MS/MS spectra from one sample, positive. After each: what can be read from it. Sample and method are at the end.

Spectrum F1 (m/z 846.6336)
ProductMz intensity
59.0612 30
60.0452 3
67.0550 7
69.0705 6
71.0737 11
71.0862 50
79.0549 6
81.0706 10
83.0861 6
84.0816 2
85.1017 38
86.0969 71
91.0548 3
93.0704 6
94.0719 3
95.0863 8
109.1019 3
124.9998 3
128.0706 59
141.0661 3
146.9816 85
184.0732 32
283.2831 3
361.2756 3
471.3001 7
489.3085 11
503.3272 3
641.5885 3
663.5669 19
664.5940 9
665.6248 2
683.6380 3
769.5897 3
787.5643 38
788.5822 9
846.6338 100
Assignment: Ion formula probably C48H90NNaO7P+. RT = 15.7 min.
Fragment ions: 67.0550 = C5H7+; 69.0705 = C5H9+; 71.0862 = C5H11+; 79.0549 = C6H7+; 81.0706 = C6H9+; 83.0861 = C6H11+; 85.1017 = C6H13+; 86.0969 = C5H12N+; 93.0704 = C7H9+; 95.0863 = C7H11+; 128.0706 = C6H10NO2+; 146.9816 = C2H5NaO4P+; 471.3001 = C27H45NaO3P+; 787.5643 = C45H81NaO7P+; 846.6338 = C48H90NNaO7P+ (precursor)

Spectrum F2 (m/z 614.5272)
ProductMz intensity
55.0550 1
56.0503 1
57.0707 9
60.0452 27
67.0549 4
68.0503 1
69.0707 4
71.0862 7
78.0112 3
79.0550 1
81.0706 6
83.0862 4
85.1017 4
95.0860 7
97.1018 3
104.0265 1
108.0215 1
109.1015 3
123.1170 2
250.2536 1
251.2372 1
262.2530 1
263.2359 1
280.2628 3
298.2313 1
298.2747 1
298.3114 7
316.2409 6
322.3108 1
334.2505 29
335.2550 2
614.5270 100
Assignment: Low-mass fragments fit 123.1170 C9H15+, 109.1015 C8H13+, 97.1018 C7H13+, 95.0860 C7H11+, 85.1017 C6H13+, 83.0862 C6H11+, 81.0706 C6H9+, 71.0862 C5H11+, 67.0549 C5H7+. Formula: undetermined. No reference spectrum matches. RT = 15.7 min

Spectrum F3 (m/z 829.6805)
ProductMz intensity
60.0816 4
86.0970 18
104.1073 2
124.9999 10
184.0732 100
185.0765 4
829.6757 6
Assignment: Ion formula probably C47H94N2O7P+. RT = 15.7 min.
Fragment ions: 86.0970 = C5H12N+; 124.9999 = C2H6O4P+; 184.0732 = C5H15NO4P+; 829.6757 = C47H94N2O7P+ (precursor)

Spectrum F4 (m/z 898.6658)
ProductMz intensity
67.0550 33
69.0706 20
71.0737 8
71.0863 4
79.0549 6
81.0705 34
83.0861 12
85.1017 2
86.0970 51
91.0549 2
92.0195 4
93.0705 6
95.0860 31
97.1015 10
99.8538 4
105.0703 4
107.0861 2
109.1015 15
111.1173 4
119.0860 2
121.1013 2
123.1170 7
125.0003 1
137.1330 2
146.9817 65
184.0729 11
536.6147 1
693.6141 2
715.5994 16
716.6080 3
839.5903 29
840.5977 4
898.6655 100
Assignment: Likely the lipid PC O-44:6 (C52H94NO7P, [M+Na]+). This ion alone may not settle the call. RT = 15.7 min.
Fragment ions: 67.0550 = C5H7+; 69.0706 = C5H9+; 71.0863 = C5H11+; 79.0549 = C6H7+; 81.0705 = C6H9+; 83.0861 = C6H11+; 86.0970 = C5H12N+; 93.0705 = C7H9+; 95.0860 = C7H11+; 97.1015 = C7H13+; 105.0703 = C8H9+; 109.1015 = C8H13+; 111.1173 = C8H15+; 123.1170 = C9H15+; 146.9817 = C2H5NaO4P+; 715.5994 = C40H85NaO6P+; 716.6080 = C43H84NNaO3P+; 898.6655 = C52H94NNaO7P+ (precursor)

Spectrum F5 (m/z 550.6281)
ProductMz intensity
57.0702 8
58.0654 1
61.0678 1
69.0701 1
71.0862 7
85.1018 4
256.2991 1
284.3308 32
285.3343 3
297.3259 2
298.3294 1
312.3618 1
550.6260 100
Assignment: Low-mass fragments fit 85.1018 C6H13+, 71.0862 C5H11+, 57.0702 C4H9+. Formula: undetermined. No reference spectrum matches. RT = 15.7 min

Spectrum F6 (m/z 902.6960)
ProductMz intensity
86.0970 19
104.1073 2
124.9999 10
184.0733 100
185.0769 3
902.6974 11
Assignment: C54H97NO7P+; most likely C54H96NO7P as [M+H]+. No structure assigned. RT = 15.7 min.
Fragment ions: 86.0970 = C5H12N+; 124.9999 = C2H6O4P+; 184.0733 = C5H15NO4P+; 902.6974 = C54H97NO7P+ (precursor)

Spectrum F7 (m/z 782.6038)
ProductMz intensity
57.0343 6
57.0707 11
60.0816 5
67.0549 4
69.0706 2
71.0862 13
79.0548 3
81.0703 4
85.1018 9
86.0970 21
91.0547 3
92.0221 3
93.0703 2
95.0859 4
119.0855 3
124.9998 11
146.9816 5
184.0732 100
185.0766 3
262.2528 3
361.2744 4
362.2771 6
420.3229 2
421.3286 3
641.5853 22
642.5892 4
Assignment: Ion formula probably C45H85NO7P+. A better scan would help confirm this. RT = 15.7 min.
Fragment ions: 57.0343 = C3H5O+; 57.0707 = C4H9+; 60.0816 = C3H10N+; 71.0862 = C5H11+; 81.0703 = C6H9+; 85.1018 = C6H13+; 86.0970 = C5H12N+; 95.0859 = C7H11+; 124.9998 = C2H6O4P+; 184.0732 = C5H15NO4P+

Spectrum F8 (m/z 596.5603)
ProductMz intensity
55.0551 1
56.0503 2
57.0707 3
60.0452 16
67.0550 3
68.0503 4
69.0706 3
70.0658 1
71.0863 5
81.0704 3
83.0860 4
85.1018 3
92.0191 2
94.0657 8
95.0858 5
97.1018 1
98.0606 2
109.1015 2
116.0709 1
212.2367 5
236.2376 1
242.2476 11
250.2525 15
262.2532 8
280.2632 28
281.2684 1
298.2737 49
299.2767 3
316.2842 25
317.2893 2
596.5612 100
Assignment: Ion formula probably C37H74NO4+. RT = 15.8 min

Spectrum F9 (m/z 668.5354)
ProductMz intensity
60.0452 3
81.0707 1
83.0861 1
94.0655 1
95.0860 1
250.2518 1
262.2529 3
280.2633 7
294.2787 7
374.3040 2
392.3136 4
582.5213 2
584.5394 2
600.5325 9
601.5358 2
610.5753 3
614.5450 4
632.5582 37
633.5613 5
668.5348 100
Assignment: Likely inorganic or metal-containing ion. A better scan would help confirm this. RT = 15.8 min

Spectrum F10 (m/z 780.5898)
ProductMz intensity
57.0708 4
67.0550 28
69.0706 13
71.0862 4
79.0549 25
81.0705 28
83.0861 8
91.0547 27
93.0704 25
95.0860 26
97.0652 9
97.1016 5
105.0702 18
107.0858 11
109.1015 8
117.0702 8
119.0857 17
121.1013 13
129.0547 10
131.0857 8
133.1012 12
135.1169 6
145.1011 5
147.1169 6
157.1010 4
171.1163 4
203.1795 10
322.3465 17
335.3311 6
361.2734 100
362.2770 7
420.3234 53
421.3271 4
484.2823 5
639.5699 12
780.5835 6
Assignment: The ion is C45H83NO7P+. RT = 15.8 min.
Fragment ions: 57.0708 = C4H9+; 67.0550 = C5H7+; 69.0706 = C5H9+; 79.0549 = C6H7+; 81.0705 = C6H9+; 83.0861 = C6H11+; 91.0547 = C7H7+; 93.0704 = C7H9+; 95.0860 = C7H11+; 97.0652 = C6H9O+; 97.1016 = C7H13+; 105.0702 = C8H9+; 107.0858 = C8H11+; 109.1015 = C8H13+; 117.0702 = C9H9+; 119.0857 = C9H11+; 121.1013 = C9H13+; 129.0547 = C6H9O3+; 131.0857 = C10H11+; 133.1012 = C10H13+; 135.1169 = C10H15+; 145.1011 = C11H13+; 147.1169 = C11H15+; 157.1010 = C12H13+; 203.1795 = C15H23+; 335.3311 = C23H43O+; 420.3234 = C26H44O4+•; 484.2823 = C25H43NO6P+; 780.5835 = C45H83NO7P+ (precursor)

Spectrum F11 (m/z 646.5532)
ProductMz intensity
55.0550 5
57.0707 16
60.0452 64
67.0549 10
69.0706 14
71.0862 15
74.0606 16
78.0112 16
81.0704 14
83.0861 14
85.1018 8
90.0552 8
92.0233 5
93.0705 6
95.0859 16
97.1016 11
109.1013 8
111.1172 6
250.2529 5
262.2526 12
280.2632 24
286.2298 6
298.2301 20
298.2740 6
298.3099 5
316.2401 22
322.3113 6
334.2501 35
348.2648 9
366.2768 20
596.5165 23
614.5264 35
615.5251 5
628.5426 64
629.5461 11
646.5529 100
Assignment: Low-mass fragments fit 111.1172 C8H15+, 109.1013 C8H13+, 97.1016 C7H13+, 95.0859 C7H11+, 93.0705 C7H9+, 90.0552 C3H8NO2+, 85.1018 C6H13+, 83.0861 C6H11+, 81.0704 C6H9+, 74.0606 C3H8NO+, 71.0862 C5H11+, 69.0706 C5H9+, 67.0549 C5H7+. Formula: undetermined. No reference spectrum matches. RT = 15.8 min

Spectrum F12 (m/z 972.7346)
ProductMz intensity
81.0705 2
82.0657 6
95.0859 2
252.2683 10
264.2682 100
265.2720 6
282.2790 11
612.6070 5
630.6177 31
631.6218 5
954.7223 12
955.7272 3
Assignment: The ion is C54H102NO13+. RT = 15.8 min

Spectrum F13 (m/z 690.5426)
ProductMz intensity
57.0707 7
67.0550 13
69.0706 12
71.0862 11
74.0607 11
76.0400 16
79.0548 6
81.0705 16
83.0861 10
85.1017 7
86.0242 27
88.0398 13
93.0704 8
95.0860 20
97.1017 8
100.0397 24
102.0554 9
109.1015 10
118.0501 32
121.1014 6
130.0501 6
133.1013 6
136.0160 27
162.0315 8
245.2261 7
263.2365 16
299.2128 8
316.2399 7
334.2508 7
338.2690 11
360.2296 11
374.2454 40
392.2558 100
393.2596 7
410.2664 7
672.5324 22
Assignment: Low-mass fragments fit 133.1013 C10H13+, 130.0501 C5H8NO3+, 121.1014 C9H13+, 118.0501 C4H8NO3+, 109.1015 C8H13+, 102.0554 C4H8NO2+, 100.0397 C4H6NO2+, 97.1017 C7H13+, 95.0860 C7H11+, 93.0704 C7H9+, 88.0398 C3H6NO2+, 86.0242 C3H4NO2+, 85.1017 C6H13+, 83.0861 C6H11+, 81.0705 C6H9+, 79.0548 C6H7+, 76.0400 C2H6NO2+, 74.0607 C3H8NO+, 71.0862 C5H11+, 69.0706 C5H9+, 67.0550 C5H7+. Formula: undetermined. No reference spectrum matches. RT = 15.8 min

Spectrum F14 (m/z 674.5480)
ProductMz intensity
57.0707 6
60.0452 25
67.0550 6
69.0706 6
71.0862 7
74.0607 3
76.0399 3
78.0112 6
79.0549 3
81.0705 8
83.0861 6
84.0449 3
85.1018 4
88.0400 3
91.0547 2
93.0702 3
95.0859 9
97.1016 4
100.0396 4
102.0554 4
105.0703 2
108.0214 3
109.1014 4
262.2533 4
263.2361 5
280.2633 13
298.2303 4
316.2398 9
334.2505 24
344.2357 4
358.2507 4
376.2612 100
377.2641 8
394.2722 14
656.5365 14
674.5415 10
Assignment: Low-mass fragments fit 95.0859 C7H11+, 83.0861 C6H11+, 81.0705 C6H9+, 71.0862 C5H11+, 69.0706 C5H9+, 67.0550 C5H7+. Formula: undetermined. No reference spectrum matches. RT = 15.8 min

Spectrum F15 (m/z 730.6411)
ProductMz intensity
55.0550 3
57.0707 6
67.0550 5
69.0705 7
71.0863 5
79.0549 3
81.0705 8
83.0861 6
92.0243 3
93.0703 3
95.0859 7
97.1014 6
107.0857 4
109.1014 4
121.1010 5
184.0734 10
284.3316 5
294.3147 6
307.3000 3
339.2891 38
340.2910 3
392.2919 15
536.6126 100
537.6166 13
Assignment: Low-mass fragments fit 97.1014 C7H13+, 95.0859 C7H11+, 83.0861 C6H11+, 81.0705 C6H9+, 69.0705 C5H9+, 67.0550 C5H7+. Formula: undetermined. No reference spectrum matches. RT = 15.9 min

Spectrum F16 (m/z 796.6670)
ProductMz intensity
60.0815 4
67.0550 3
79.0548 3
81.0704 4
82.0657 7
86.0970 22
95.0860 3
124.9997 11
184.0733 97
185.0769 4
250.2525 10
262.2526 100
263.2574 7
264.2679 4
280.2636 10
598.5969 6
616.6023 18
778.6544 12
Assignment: Low-mass fragments fit 86.0970 C5H12N+, 82.0657 C5H8N+. Formula: undetermined. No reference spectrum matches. RT = 15.9 min

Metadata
Sample origin: Homo sapiens
MS platform: Q-Exactive MS
Study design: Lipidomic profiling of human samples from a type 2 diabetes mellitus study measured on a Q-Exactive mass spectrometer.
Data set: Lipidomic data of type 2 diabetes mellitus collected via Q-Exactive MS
